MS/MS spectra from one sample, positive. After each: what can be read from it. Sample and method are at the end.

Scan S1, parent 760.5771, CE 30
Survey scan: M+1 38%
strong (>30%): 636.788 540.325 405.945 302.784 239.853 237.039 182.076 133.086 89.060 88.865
Best ion formula, uncertain: C38H82NO13+. Some main peaks are unassigned, so the spectrum may be mixed. RT 4.5 min.

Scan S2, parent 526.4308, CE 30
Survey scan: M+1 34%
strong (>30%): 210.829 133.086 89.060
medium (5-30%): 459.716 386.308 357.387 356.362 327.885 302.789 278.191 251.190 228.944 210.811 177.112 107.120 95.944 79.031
Best ion formula, uncertain: C27H60NO8+. The call may need more than this one scan. RT 4.5 min.

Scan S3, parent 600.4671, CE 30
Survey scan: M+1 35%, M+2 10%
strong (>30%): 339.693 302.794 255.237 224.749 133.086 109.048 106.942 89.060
Tentatively Polidocanol, CCCCCCCCCCCCOCCOCCOCCOCCOCCOCCOCCOCCOCCO or a related isomer (C30H62O10, [M+NH4]+). Some main peaks are unassigned, so the spectrum may be mixed. RT 4.9 min.

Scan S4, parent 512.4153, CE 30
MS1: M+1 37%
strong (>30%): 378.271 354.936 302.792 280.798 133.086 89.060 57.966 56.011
Best ion formula, uncertain: C26H58NO8+. Some main peaks are unassigned, so the spectrum may be mixed. RT 4.9 min.

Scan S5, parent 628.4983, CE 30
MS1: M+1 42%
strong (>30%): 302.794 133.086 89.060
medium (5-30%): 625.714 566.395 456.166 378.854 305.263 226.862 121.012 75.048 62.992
Best ion formula, uncertain: C32H70NO10+. A better scan would help confirm this. Some main peaks are unassigned, so the spectrum may be mixed. RT 5.0 min.

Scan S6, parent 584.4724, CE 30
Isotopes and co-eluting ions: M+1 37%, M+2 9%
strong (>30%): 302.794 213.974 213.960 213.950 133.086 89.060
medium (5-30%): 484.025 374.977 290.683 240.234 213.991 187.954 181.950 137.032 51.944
Best ion formula, uncertain: C30H66NO9+. RT 5.0 min.

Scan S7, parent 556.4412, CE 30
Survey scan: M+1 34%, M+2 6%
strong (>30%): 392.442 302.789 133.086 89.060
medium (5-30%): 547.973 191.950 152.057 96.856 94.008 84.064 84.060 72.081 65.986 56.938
Best ion formula, uncertain: C28H62NO9+. Some main peaks are unassigned, so the spectrum may be mixed. RT 5.0 min.

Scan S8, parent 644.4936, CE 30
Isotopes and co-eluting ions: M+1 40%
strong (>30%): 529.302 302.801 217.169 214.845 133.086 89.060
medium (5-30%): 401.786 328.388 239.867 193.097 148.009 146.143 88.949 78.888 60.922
Likely formula C32H66O11 ([M+NH4]+, ion C32H70NO11+). Some main peaks are unassigned, so the spectrum may be mixed. RT 5.0 min.

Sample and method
Mass spectrometer: Thermo Q Exactive HF-X Orbitrap
Sample metadata: run type: pooled QC; method: data-dependent MS2, positive mode; material: Hep3B Cells; chromatography: Reversed phase; Thermo Accucore C30 (150 x 2.1mm,2.6um)
Dataset: Hep3B PNPLA3 wild type and PNPLA3(I148M) lipidomics
Repository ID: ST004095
